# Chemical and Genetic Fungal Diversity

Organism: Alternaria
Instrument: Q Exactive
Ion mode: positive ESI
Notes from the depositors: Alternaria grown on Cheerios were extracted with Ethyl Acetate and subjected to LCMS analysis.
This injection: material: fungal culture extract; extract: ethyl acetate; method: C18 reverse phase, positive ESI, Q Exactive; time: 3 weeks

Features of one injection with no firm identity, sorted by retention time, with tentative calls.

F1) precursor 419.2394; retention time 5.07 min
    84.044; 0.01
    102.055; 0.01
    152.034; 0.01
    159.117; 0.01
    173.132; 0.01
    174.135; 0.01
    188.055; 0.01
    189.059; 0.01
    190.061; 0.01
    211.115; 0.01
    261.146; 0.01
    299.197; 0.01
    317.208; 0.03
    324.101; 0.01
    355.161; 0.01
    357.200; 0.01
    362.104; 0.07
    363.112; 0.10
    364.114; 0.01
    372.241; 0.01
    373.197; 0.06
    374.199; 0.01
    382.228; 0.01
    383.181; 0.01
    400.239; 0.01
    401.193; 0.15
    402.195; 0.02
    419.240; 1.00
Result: Ion C22H36NaO6+, likely [M+Na]+ of C22H36O6; structure open.

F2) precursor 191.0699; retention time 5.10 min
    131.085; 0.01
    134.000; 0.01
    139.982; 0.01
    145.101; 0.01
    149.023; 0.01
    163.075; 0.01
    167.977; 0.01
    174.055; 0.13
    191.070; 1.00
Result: Tentative composition C11H11O3+. This scan alone may not settle the call.

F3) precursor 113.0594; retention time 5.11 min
    69.033; 0.69 = C4H5O+ (loss of C2H4O)
    69.070; 0.03 = C5H9+ (loss of CO2)
    70.029; 0.04
    70.065; 0.04
    79.054; 0.03
    96.081; 0.09
    113.059; 1.00 = C6H9O2+ (precursor)
Result: Tentatively (Hydroxyethyl)methacrylate, C=C(C)C(=O)OCCO (C6H10O3, [M+H-H2O]+). Confidence 0.67.
Possible structures for C6H10O3 [M+H-H2O]+ (probability): (Hydroxyethyl)methacrylate, C=C(C)C(=O)OCCO 67% | not listed 33%

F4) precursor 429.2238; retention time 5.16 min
    81.070; 0.05 = C6H9+
    85.065; 0.03 = C5H9O+
    95.085; 0.05 = C7H11+
    105.070; 0.04 = C8H9+
    107.085; 0.04 = C8H11+
    109.101; 0.05 = C8H13+
    113.096; 0.04 = C7H13O+
    119.085; 0.04 = C9H11+
    121.101; 0.03
    145.101; 0.03 = C11H13+
    159.117; 0.03 = C12H15+
    161.132; 0.05 = C12H17+
    163.036; 0.03 = C7H8NaO3+
    170.117; 0.06
    182.117; 0.06
    214.107; 0.24
    268.178; 0.03
    269.189; 0.04 = C19H25O+ (loss of C4H9NaO5)
    271.167; 0.15 = C16H24NaO2+ (loss of C7H10O4)
    285.184; 0.03 = C19H25O2+ (loss of C4H9NaO4)
    289.177; 0.57 = C16H26NaO3+ (loss of C7H8O3)
    290.180; 0.06
    358.236; 0.03
    394.274; 0.04
    410.277; 0.04
    411.289; 0.08
    412.284; 0.20
    429.224; 1.00 = C23H34NaO6+ (precursor)
Result: Ion C23H34NaO6+, likely [M+Na]+ of C23H34O6; structure open. Confidence 0.89.

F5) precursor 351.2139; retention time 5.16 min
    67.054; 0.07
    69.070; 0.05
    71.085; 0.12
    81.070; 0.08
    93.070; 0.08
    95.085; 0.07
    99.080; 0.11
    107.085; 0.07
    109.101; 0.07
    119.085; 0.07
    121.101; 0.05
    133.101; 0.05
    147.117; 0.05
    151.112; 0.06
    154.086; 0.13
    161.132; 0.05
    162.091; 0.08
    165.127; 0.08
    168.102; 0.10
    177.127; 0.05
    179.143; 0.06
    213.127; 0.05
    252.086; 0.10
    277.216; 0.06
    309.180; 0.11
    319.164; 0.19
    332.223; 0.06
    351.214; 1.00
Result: By mass alone: 165.127 C11H17O+, 161.132 C12H17+, 151.112 C10H15O+, 147.117 C11H15+, 133.101 C10H13+, 119.085 C9H11+, 109.101 C8H13+, 107.085 C8H11+, 99.080 C6H11O+, 95.085 C7H11+, 93.070 C7H9+, 81.070 C6H9+, 71.085 C5H11+, 69.070 C5H9+, 67.054 C5H7+.

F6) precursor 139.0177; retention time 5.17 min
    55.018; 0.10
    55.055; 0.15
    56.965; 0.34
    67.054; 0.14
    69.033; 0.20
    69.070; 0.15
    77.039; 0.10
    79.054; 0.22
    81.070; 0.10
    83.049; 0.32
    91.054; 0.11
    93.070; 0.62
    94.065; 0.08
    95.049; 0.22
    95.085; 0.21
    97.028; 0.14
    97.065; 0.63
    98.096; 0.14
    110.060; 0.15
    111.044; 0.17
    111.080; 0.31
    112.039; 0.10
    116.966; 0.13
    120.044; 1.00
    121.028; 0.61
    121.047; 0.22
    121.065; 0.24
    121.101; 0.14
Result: Reads as calcium adduct ion (CaC4H7N2O+). This scan alone may not settle the call. Confidence 0.77.

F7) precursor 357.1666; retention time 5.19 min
    163.036; 0.16 = C7H8NaO3+ (loss of C12H18O2)
    217.120; 0.77 = C12H18NaO2+ (loss of C7H8O3)
    218.123; 0.06
    357.166; 1.00 = C19H26NaO5+ (precursor)
Result: Ion C19H26NaO5+, likely [M+Na]+ of C19H26O5; structure open. Confidence 0.89.

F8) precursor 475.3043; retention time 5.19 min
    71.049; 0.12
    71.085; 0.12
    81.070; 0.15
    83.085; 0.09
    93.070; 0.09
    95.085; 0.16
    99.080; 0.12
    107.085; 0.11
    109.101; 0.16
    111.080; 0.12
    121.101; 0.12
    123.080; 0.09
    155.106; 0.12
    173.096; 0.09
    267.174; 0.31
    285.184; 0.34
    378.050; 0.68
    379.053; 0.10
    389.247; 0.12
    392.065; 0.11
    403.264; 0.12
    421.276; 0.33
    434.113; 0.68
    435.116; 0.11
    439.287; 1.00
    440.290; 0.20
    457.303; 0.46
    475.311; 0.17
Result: Composition C28H43O6+; not identified further. This scan alone may not settle the call.

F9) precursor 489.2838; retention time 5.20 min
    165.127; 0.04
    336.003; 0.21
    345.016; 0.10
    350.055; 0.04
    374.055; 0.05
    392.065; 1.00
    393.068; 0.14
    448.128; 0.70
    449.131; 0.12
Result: Composition C28H41O7+; not identified further. This scan alone may not settle the call. Much of the strong signal is not assigned to this ion.

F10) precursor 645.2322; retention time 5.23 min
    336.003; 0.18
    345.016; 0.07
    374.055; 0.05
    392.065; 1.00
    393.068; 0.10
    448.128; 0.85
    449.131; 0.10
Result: Tentative composition C33H39O13+. What was isolated is the M+2 isotope of that ion.

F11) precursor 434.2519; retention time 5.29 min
    56.050; 0.09 = C3H6N+
    74.060; 0.30 = C3H8NO+
    81.070; 0.12 = C6H9+
    102.055; 0.30 = C4H8NO2+
    105.070; 0.07 = C8H9+
    120.065; 0.82 = C4H10NO3+
    135.044; 0.33 = C8H7O2+
    157.101; 0.12 = C12H13+
    159.117; 0.10 = C12H15+
    161.132; 0.10 = C12H17+
    197.132; 0.20 = C15H17+
    211.148; 0.11 = C16H19+
    213.163; 0.32 = C16H21+
    251.179; 0.30 = C19H23+ (loss of C5H13NO6)
    253.195; 0.22 = C19H25+ (loss of C5H11NO6)
    269.189; 0.19 = C19H25O+ (loss of C5H11NO5)
    271.205; 1.00 = C19H27O+ (loss of C5H9NO5)
    272.209; 0.14
    279.173; 0.19
    297.184; 0.15 = C20H25O2+ (loss of C4H11NO4)
    378.050; 0.64
    379.052; 0.08
    392.065; 0.08
    398.232; 0.21 = C24H32NO4+ (loss of 2 H2O)
    401.192; 0.15
    402.196; 0.08
    416.242; 0.37 = C24H34NO5+ (loss of H2O)
    417.244; 0.11
Result: Ion C24H36NO6+, likely [M+H]+ of C24H35NO6; structure open. Confidence 0.89.

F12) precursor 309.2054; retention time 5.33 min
    67.054; 0.20 = C5H7+
    69.070; 0.16 = C5H9+
    71.085; 0.41 = C5H11+
    79.054; 0.17 = C6H7+
    81.070; 0.31 = C6H9+
    83.085; 0.18 = C6H11+
    93.070; 0.24 = C7H9+
    95.049; 0.20 = C6H7O+
    95.085; 0.24 = C7H11+
    99.080; 0.65 = C6H11O+
    107.085; 0.25 = C8H11+
    109.065; 0.20 = C7H9O+
    119.085; 0.18 = C9H11+ (loss of C9H18O4)
    121.101; 0.17
    125.096; 0.20 = C8H13O+ (loss of C10H16O3)
    133.101; 0.17 = C10H13+ (loss of C8H16O4)
    151.112; 0.19 = C10H15O+ (loss of C8H14O3)
    175.111; 0.32 = C12H15O+ (loss of C6H14O3)
    179.106; 0.19 = C11H15O2+ (loss of C7H14O2)
    193.122; 0.69 = C12H17O2+ (loss of C6H12O2)
    212.971; 0.89
    226.951; 0.67
    230.982; 1.00
    253.998; 0.35
    273.184; 0.39 = C18H25O2+ (loss of 2 H2O)
    286.086; 0.40
    287.044; 0.16
    291.195; 0.88 = C18H27O3+ (loss of H2O)
Result: Tentative composition C18H29O4+. Confidence 0.60.

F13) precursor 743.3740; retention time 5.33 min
    163.036; 0.10 = C7H8NaO3+
    243.135; 0.24 = C14H20NaO2+
    383.182; 1.00 = C21H28NaO5+
    384.185; 0.13
Result: Tentative composition C42H56NaO10+. Class: Naphthopyrans. Confidence 0.87.

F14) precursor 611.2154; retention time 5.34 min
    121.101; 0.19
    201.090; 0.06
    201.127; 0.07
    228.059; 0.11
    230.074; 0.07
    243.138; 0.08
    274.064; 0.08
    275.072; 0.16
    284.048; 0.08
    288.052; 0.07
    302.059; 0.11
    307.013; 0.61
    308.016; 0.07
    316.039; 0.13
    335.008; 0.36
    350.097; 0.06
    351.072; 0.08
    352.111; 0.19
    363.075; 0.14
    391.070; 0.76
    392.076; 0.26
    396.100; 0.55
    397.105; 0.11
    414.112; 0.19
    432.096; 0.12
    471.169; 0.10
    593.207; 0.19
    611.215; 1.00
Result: Mass differences fit H2O to 593.207. Ranked ion formulas (unconfirmed): C30H35N4O8S+ 0.20.

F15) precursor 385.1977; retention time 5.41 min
    163.036; 0.16 = C7H8NaO3+
    245.151; 0.43 = C14H22NaO2+ (loss of C7H8O3)
    246.154; 0.03
    385.198; 1.00 = C21H30NaO5+ (precursor)
Result: Ion C21H30NaO5+, likely [M+Na]+ of C21H30O5; structure open. Confidence 0.72.
Possible structures for C21H30O5 [M+Na]+ (probability): Talarolutin A, CC1CC(=O)C2=C(O1)OC1(C)CCC3C(C)(C)C(O)CC(=O)C3(C)C1C2 6% | CC1CC(=O)C2=C(O1)OC1(C)CCC3(O)C(C)(C)CCC(=O)C3(C)C1C2 4% | not listed 90%

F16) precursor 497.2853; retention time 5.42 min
    81.070; 0.01 = C6H9+
    95.049; 0.01 = C6H7O+
    95.085; 0.01 = C7H11+
    156.102; 0.02
    165.088; 0.01 = C8H14NaO2+
    166.049; 0.01
    273.074; 0.01 = C13H14NaO5+
    301.086; 0.03
    435.288; 0.01
    451.284; 0.01
    456.180; 0.01
    479.276; 0.19 = C28H40NaO5+ (loss of H2O)
    480.282; 0.03
    497.287; 1.00 = C28H42NaO6+ (precursor)
Result: Tentative composition C28H42NaO6+. Confidence 0.59.

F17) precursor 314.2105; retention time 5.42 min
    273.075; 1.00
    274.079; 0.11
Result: Tentative composition C20H28NO2+. Much of the strong signal is not assigned to this ion.

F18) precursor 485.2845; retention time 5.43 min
    69.070; 0.02 = C5H9+
    81.070; 0.02 = C6H9+
    95.049; 0.01 = C6H7O+
    95.085; 0.02 = C7H11+
    97.065; 0.01 = C6H9O+
    99.080; 0.01 = C6H11O+
    107.085; 0.01 = C8H11+
    109.065; 0.01 = C7H9O+
    109.101; 0.02 = C8H13+
    111.080; 0.01 = C7H11O+
    119.085; 0.01 = C9H11+
    121.101; 0.01
    123.080; 0.01 = C8H11O+
    123.117; 0.01 = C9H15+
    133.101; 0.01 = C10H13+
    137.060; 0.01 = C8H9O2+
    189.091; 0.01 = C12H13O2+
    201.091; 0.02 = C13H13O2+
    203.106; 0.03 = C13H15O2+
    271.059; 0.01
    273.075; 0.03
    347.042; 0.03
    407.257; 0.02 = C27H35O3+ (loss of H7NaO3)
    423.136; 0.03
    425.266; 0.02 = C25H38NaO4+ (loss of C2H4O2)
    467.279; 0.07
    468.280; 0.01
    485.286; 1.00 = C27H42NaO6+ (precursor)
Result: Ion C27H42NaO6+, likely [M+Na]+ of C27H42O6; structure open. This scan alone may not settle the call. Confidence 0.87.

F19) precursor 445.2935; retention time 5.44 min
    85.066; 0.06
    105.071; 0.05
    109.065; 0.06 = C7H9O+
    121.065; 0.06 = C8H9O+
    123.080; 0.06 = C8H11O+
    145.101; 0.05 = C11H13+
    259.060; 0.13
    260.063; 0.14
    267.174; 0.10 = C19H23O+ (loss of C8H18O4)
    285.184; 0.17 = C19H25O2+ (loss of C8H16O3)
    295.205; 0.05 = C21H27O+ (loss of C6H14O4)
    313.215; 0.21 = C21H29O2+ (loss of C6H12O3)
    334.008; 0.20
    341.210; 0.07 = C22H29O3+ (loss of C5H12O2)
    342.042; 0.08
    343.019; 0.08
    370.037; 0.07
    390.070; 0.83
    391.262; 0.17 = C27H35O2+ (loss of 3 H2O)
    408.260; 0.05
    409.273; 1.00 = C27H37O3+ (loss of 2 H2O)
    410.276; 0.17
    426.269; 0.06
    427.058; 0.18
    427.283; 0.45 = C27H39O4+ (loss of H2O)
    428.062; 0.06
    428.287; 0.08
    445.293; 0.50 = C27H41O5+ (precursor)
Result: Ion C27H41O5+, likely [M+H]+ of C27H40O5; structure open. Confidence 0.80.
